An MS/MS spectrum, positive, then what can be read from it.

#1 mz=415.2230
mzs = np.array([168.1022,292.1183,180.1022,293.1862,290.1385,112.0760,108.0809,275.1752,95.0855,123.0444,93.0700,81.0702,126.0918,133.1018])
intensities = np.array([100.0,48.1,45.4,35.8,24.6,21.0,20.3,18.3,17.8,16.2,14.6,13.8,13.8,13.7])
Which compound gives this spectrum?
Best ion formula, uncertain: C23H31N2O5+. (p = 0.81). RT = 3.7 min.
Peak assignments: 293.1862 = C16H25N2O3+; 292.1183 = C15H18NO5+; 290.1385 = C16H20NO4+; 275.1752 = C16H23N2O2+; 180.1022 = C10H14NO2+; 168.1022 = C9H14NO2+; 133.1018 = C10H13+; 126.0918 = C7H12NO+; 123.0444 = C7H7O2+; 112.0760 = C6H10NO+; 108.0809 = C7H10N+; 95.0855 = C7H11+; 93.0700 = C7H9+; 81.0702 = C6H9+

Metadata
Sample origin: Homo sapiens
Instrument: Q Exactive
Extract: methanol-water (1:1)
Treatment: vegan diet
Material form: lyophilized
Method: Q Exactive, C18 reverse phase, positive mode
Material: feces
Data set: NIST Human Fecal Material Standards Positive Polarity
